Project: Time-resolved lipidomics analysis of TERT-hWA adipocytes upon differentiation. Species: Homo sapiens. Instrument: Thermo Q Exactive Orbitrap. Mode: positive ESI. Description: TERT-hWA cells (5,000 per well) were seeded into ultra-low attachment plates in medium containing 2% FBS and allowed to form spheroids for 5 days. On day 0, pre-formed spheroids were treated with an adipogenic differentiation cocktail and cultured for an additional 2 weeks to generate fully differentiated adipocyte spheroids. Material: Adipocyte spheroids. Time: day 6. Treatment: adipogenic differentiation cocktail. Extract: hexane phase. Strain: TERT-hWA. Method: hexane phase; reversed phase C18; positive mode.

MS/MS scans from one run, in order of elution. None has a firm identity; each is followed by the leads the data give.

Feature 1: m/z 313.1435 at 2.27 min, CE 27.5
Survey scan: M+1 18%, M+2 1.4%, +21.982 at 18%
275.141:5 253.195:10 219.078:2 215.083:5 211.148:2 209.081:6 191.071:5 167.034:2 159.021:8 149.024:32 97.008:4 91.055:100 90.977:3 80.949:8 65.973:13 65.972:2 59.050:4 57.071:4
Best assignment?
[M+H]+ of C19H20O4; probably Benzyl butyl phthalate, CCCCOC(=O)c1ccccc1C(=O)OCc1ccccc1 or a near isomer. Class: Benzene and substituted derivatives. (p = 0.81).
Chance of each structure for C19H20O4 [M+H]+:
- 0.81 Benzyl butyl phthalate, CCCCOC(=O)c1ccccc1C(=O)OCc1ccccc1
- 0.19 none of these
Fragment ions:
- 57.071 C4H9+
- 59.050 C3H7O+
- 91.055 C7H7+
- 149.024 C8H5O3+
- 191.071 C11H11O3+
- 209.081 C11H13O4+

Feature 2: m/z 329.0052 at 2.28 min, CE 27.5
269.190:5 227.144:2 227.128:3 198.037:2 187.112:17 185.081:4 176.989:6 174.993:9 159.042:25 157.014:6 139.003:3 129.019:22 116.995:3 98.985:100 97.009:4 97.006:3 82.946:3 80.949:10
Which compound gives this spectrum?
Ion formula probably C9H19Cl3O4P+. What was isolated is the M+2 isotope of that ion. The spectrum may be mixed.

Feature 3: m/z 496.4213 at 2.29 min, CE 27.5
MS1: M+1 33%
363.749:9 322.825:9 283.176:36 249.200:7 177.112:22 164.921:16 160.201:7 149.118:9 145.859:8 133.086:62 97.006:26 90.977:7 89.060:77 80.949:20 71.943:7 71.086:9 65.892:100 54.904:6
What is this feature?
Likely formula C26H54O7 ([M+NH4]+, ion C26H58NO7+). This scan alone may not settle the call. (p = 0.85).
Chance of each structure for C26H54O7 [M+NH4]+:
- 0.28 3,6,9,12,15,18-Hexaoxadotriacontan-1-ol, CCCCCCCCCCCCCCOCCOCCOCCOCCOCCOCCO
- 0.05 CCCCCCCCCCCCC(C)OCCOCCOCCOCCOCCOCCO (in silico)
- 0.67 none of these
Fragment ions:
- 71.086 C5H11+
- 149.118 C7H17O3+
- 283.176 C12H27O7+

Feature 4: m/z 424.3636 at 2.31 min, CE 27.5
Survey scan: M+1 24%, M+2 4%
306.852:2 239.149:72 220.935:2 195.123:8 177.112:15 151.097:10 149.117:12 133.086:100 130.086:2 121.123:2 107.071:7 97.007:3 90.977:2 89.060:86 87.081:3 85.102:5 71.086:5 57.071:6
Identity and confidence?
[M+NH4]+ of C22H46O6; probably Laureth-5, CCCCCCCCCCCCOCCOCCOCCOCCOCCO or a near isomer. Class: Organooxygen compounds. (p = 0.77).
Chance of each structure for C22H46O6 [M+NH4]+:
- 0.48 Laureth-5, CCCCCCCCCCCCOCCOCCOCCOCCOCCO
- 0.17 CCCCCCCCCCC(C)OCCOCCOCCOCCOCCO
- 0.09 CCCCCCCCCC(CC)OCCOCCOCCOCCOCCO
- 0.04 CCCCCCCC(CCCC)OCCOCCOCCOCCOCCO
- 0.22 none of these
Fragment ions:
- 57.071 C4H9+
- 71.086 C5H11+
- 85.102 C6H13+
- 107.071 C4H11O3+
- 149.117 C7H17O3+
- 151.097 C6H15O4+
- 195.123 C8H19O5+
- 239.149 C10H23O6+

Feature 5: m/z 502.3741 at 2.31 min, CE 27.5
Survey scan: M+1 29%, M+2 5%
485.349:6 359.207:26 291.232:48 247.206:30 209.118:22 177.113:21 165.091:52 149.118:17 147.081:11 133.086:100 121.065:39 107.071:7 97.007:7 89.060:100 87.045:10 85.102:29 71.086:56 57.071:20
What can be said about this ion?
[M+NH4]+ of C27H48O7; a weak lead is CCCCCCCCCc1ccc(OCCOCCOCCOCCOCCOCCO)cc1 or something close to it. Class: Benzene and substituted derivatives. (p = 0.51).
Chance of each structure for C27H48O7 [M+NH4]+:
- 0.21 CCCCCCC(C)(C)c1ccc(OCCOCCOCCOCCOCCOCCO)cc1
- 0.14 CCCCCCCCCc1ccc(OCCOCCOCCOCCOCCOCCO)cc1
- 0.65 none of these
Fragment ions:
- 57.071 C4H9+
- 71.086 C5H11+
- 85.102 C6H13+
- 87.045 C4H7O2+
- 107.071 C4H11O3+
- 121.065 C8H9O+
- 147.081 C10H11O+
- 149.118 C7H17O3+
- 165.091 C10H13O2+
- 209.118 C12H17O3+
- 247.206 C17H27O+
- 359.207 C18H31O7+
- 485.349 C27H49O7+ (NH3 lost)

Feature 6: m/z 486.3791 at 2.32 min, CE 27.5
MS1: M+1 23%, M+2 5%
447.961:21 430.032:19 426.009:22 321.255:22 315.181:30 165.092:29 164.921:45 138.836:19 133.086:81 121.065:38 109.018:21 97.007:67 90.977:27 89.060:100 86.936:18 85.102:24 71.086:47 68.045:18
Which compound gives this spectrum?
Likely formula C27H48O6 ([M+NH4]+, ion C27H52NO6+). This scan alone may not settle the call. (p = 0.78).
Fragment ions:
- 71.086 C5H11+
- 85.102 C6H13+
- 121.065 C8H9O+
- 165.092 C10H13O2+
- 315.181 C16H27O6+

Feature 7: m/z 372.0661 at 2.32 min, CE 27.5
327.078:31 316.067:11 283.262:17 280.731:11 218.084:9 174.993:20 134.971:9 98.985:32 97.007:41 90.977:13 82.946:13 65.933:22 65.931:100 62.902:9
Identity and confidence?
Likely inorganic or metal-containing ion. This scan alone may not settle the call. (p = 0.78) The spectrum may be mixed.

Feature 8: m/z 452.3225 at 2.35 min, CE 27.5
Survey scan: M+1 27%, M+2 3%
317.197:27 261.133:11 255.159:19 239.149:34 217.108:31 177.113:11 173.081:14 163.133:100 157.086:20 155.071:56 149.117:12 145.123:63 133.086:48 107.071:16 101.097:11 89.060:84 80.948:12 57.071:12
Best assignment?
Likely Bis[2-(2-butoxyethoxy)ethyl] hexandioate, CCCCOCCOCCOC(=O)CCCCC(=O)OCCOCCOCCCC (C22H42O8, [M+NH4]+). (p = 0.71).
Chance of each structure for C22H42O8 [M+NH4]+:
- 0.71 Bis[2-(2-butoxyethoxy)ethyl] hexandioate, CCCCOCCOCCOC(=O)CCCCC(=O)OCCOCCOCCCC
- 0.29 none of these
Fragment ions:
- 57.071 C4H9+ (*CCCC)
- 89.060 C4H9O2+
- 101.097 C6H13O+ (*CCOCCCC)
- 107.071 C4H11O3+
- 133.086 C6H13O3+
- 145.123 C8H17O2+ (*CCOCCOCCCC)
- 149.117 C7H17O3+
- 155.071 C8H11O3+
- 157.086 C8H13O3+
- 163.133 C8H19O3+ (*OCCOCCOCCCC)
- 173.081 C8H13O4+
- 177.113 C8H17O4+
- 217.108 C10H17O5+
- 239.149 C10H23O6+

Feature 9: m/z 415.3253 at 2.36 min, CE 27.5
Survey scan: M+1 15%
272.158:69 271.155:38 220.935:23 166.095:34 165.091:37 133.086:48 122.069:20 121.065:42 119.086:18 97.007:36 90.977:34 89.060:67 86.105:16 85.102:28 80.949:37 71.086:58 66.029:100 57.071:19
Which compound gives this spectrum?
Ion formula probably C23H44NO5+. What was isolated is the M+1 isotope of that ion.

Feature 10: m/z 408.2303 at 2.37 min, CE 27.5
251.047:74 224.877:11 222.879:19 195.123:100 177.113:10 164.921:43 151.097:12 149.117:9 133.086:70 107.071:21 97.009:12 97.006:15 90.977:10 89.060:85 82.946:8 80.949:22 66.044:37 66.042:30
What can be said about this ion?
Small ions: 149.117 C7H17O3+, 133.086 C6H13O3+, 107.071 C4H11O3+, 89.060 C4H9O2+. The spectrum may be mixed.

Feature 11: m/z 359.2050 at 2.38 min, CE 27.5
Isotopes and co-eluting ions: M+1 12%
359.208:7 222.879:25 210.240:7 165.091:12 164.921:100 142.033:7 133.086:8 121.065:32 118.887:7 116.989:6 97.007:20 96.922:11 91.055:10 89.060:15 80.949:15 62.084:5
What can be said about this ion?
The ion is C21H28NO4+. What was isolated is the M+1 isotope of that ion.

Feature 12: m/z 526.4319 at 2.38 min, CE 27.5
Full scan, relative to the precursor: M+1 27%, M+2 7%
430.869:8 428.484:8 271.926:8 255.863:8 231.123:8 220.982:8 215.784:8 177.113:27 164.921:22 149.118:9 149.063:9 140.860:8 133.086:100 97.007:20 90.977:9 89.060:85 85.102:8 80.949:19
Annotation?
Likely formula C27H56O8 ([M+NH4]+, ion C27H60NO8+). Class: Organooxygen compounds. (p = 0.82).
Chance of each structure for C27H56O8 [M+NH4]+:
- 0.44 CCCCCCCCCCCCCOCCOCCOCCOCCOCCOCCOCCO
- 0.08 CC(C)CCCCCCCCCCOCCOCCOCCOCCOCCOCCOCCO
- 0.48 none of these
Fragment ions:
- 85.102 C6H13+
- 149.118 C7H17O3+
- 231.123 C11H19O5+

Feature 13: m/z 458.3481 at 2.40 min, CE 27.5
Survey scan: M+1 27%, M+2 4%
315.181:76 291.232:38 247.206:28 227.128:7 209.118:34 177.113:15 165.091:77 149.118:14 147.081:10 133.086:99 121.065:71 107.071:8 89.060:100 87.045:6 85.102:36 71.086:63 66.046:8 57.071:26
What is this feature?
[M+NH4]+ of C25H44O6; a weak lead is CCCCCCCCCc1ccc(OCCOCCOCCOCCOCCO)cc1 or something close to it. Class: Benzene and substituted derivatives. (p = 0.51).
Chance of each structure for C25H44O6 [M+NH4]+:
- 0.28 CCCCCCC(C)(C)c1ccc(OCCOCCOCCOCCOCCO)cc1
- 0.14 CCCCCCCCCc1ccc(OCCOCCOCCOCCOCCO)cc1
- 0.58 none of these
Fragment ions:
- 57.071 C4H9+
- 71.086 C5H11+
- 85.102 C6H13+
- 87.045 C4H7O2+
- 107.071 C4H11O3+
- 121.065 C8H9O+
- 147.081 C10H11O+
- 149.118 C7H17O3+
- 165.091 C10H13O2+
- 209.118 C12H17O3+
- 227.128 C12H19O4+
- 247.206 C17H27O+
- 315.181 C16H27O6+

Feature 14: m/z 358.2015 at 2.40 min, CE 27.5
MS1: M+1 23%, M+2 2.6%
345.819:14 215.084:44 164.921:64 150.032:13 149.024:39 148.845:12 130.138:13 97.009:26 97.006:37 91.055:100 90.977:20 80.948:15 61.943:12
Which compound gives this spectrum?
The ion is C21H28NO4+. This scan alone may not settle the call. Much of the strong signal is not assigned to this ion.

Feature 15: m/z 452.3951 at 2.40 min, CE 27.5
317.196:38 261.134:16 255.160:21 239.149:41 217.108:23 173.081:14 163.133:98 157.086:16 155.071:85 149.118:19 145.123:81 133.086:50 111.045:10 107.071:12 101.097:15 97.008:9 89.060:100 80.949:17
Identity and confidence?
Likely formula C24H50O6 ([M+NH4]+, ion C24H54NO6+). (p = 0.78) The spectrum may be mixed.
Chance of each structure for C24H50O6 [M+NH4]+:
- 0.19 CCCCCCCCCCCCCCOCCOCCOCCOCCOCCO
- 0.09 CCCCCCCCCCOCCOCCOCCOCCOCCOCCCC
- 0.72 none of these
Fragment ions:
- 101.097 C6H13O+
- 107.071 C4H11O3+
- 111.045 C6H7O2+
- 145.123 C8H17O2+
- 149.118 C7H17O3+
- 155.071 C8H11O3+
- 157.086 C8H13O3+
- 163.133 C8H19O3+
- 173.081 C8H13O4+
- 239.149 C10H23O6+

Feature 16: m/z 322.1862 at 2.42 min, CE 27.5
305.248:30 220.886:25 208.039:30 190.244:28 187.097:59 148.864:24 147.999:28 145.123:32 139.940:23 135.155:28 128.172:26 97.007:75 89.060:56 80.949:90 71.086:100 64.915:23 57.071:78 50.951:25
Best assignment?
Ion formula probably C14H28NO7+. This spectrum alone may not be enough to confirm it. Much of the strong signal is not assigned to this ion. The spectrum may be mixed.

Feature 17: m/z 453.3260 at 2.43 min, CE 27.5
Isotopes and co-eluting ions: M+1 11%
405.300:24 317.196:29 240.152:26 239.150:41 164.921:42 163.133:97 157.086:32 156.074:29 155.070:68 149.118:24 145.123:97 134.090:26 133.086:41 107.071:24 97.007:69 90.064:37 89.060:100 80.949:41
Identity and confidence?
Tentatively Bis[2-(2-butoxyethoxy)ethyl] hexandioate, CCCCOCCOCCOC(=O)CCCCC(=O)OCCOCCOCCCC (C22H42O8, [M+NH4]+). What was isolated is the M+1 isotope of that ion. (p = 0.67)

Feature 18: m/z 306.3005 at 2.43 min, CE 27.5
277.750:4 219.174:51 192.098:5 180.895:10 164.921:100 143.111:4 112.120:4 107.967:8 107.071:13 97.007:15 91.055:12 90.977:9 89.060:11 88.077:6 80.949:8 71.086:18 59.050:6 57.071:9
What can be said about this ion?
Likely formula C17H36O3 ([M+NH4]+, ion C17H40NO3+). Much of the strong signal is not assigned to this ion. The spectrum may be mixed.

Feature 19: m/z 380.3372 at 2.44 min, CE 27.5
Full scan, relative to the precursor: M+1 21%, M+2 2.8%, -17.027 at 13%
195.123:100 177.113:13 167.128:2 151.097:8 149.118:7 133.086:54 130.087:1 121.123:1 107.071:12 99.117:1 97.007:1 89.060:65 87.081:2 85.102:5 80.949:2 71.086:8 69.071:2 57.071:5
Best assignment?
[M+NH4]+ of C20H42O5; a weak lead is 3,6,9,12-Tetraoxatetracosan-1-ol, CCCCCCCCCCCCOCCOCCOCCOCCO or something close to it. Class: Organooxygen compounds. (p = 0.69).
Chance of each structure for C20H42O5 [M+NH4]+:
- 0.69 3,6,9,12-Tetraoxatetracosan-1-ol, CCCCCCCCCCCCOCCOCCOCCOCCO
- 0.09 2-[2-[2-(2-dodecan-2-yloxyethoxy)ethoxy]ethoxy]ethanol, CCCCCCCCCCC(C)OCCOCCOCCOCCO
- 0.06 2-[2-[2-(2-dodecan-3-yloxyethoxy)ethoxy]ethoxy]ethanol, CCCCCCCCCC(CC)OCCOCCOCCOCCO
- 0.16 none of these
Fragment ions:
- 57.071 C4H9+
- 71.086 C5H11+
- 85.102 C6H13+
- 107.071 C4H11O3+
- 149.118 C7H17O3+
- 151.097 C6H15O4+
- 195.123 C8H19O5+

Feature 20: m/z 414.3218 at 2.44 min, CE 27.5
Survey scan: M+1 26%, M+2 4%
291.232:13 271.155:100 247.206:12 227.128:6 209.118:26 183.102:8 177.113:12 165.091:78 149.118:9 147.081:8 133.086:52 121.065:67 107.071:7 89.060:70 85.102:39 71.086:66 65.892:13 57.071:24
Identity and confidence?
Likely formula C23H40O5 ([M+NH4]+, ion C23H44NO5+). (p = 0.96).
Chance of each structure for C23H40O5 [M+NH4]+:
- 0.30 CCCCCCC(C)(C)c1ccc(OCCOCCOCCOCCO)cc1
- 0.70 none of these
Fragment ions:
- 57.071 C4H9+
- 71.086 C5H11+
- 85.102 C6H13+
- 107.071 C4H11O3+
- 121.065 C8H9O+
- 147.081 C10H11O+
- 149.118 C7H17O3+
- 165.091 C10H13O2+
- 183.102 C10H15O3+
- 209.118 C12H17O3+
- 227.128 C12H19O4+
- 271.155 C14H23O5+

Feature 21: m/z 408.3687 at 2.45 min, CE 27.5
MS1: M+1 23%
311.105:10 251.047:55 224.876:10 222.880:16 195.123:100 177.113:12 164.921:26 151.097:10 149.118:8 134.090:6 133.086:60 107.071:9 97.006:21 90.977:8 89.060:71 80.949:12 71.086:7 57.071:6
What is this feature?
Ion formula probably C22H50NO5+. (p = 0.64).
Chance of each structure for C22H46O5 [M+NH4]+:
- 0.39 2-[2-[2-(2-tetradecoxyethoxy)ethoxy]ethoxy]ethanol, CCCCCCCCCCCCCCOCCOCCOCCOCCO
- 0.03 CCCCCCCCCCCCC(C)OCCOCCOCCOCCO (in silico)
- 0.58 none of these
Fragment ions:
- 57.071 C4H9+
- 71.086 C5H11+
- 107.071 C4H11O3+
- 149.118 C7H17O3+
- 151.097 C6H15O4+
- 195.123 C8H19O5+

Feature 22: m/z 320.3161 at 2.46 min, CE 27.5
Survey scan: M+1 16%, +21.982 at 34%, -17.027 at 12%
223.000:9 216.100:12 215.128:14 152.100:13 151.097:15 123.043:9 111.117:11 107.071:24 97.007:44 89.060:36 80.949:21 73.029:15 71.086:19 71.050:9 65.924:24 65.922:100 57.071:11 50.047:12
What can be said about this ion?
Ion formula probably C18H42NO3+. This scan alone may not settle the call. Much of the strong signal is not assigned to this ion.

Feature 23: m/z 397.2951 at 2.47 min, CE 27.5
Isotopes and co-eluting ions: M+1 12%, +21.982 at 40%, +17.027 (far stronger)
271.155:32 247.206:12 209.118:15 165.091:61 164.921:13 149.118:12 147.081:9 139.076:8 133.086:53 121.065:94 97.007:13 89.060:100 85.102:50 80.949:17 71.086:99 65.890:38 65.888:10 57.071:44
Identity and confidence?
[M+H]+ of C23H40O5; a weak lead is nonoxynol 4, CCCCCCCCCc1ccc(OCCOCCOCCOCCO)cc1 or something close to it. (p = 0.51).
Chance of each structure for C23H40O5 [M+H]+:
- 0.17 CCCCCCC(C)(C)c1ccc(OCCOCCOCCOCCO)cc1
- 0.15 nonoxynol 4, CCCCCCCCCc1ccc(OCCOCCOCCOCCO)cc1
- 0.68 none of these
Fragment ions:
- 57.071 C4H9+
- 71.086 C5H11+
- 85.102 C6H13+
- 121.065 C8H9O+
- 139.076 C8H11O2+
- 147.081 C10H11O+
- 149.118 C7H17O3+
- 165.091 C10H13O2+
- 209.118 C12H17O3+
- 247.206 C17H27O+
- 271.155 C14H23O5+

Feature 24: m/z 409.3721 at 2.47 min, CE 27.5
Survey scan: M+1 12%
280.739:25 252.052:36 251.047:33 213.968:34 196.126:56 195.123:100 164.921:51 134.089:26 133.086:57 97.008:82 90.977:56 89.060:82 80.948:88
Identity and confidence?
Small ions: 133.086 C6H13O3+, 89.060 C4H9O2+.

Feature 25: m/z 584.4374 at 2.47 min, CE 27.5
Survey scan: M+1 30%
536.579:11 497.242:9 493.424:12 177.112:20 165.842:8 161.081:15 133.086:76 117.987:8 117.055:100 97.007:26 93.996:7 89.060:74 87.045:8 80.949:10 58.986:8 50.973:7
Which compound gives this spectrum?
[M+NH4]+ of C29H58O10; a weak lead is CCCCCCCCCCCCOCCOCCOCCOCCOCCOCCOCCOCC(=O)OC or something close to it. Class: Carboxylic acids and derivatives. (p = 0.65).
Chance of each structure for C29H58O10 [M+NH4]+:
- 0.65 CCCCCCCCCCCCOCCOCCOCCOCCOCCOCCOCCOCC(=O)OC
- 0.03 CCCCCCCCCCCCOCCOCCOCCOCCOCCOCCOCCOCCC(=O)O
- 0.03 CCCCCCCCCCOCCOCCOCCOCCOCCOCCOCCOCCC(=O)OCC
- 0.29 none of these
Fragment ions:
- 87.045 C4H7O2+
- 89.060 C4H9O2+
- 117.055 C5H9O3+
- 133.086 C6H13O3+
- 161.081 C7H13O4+
- 177.112 C8H17O4+
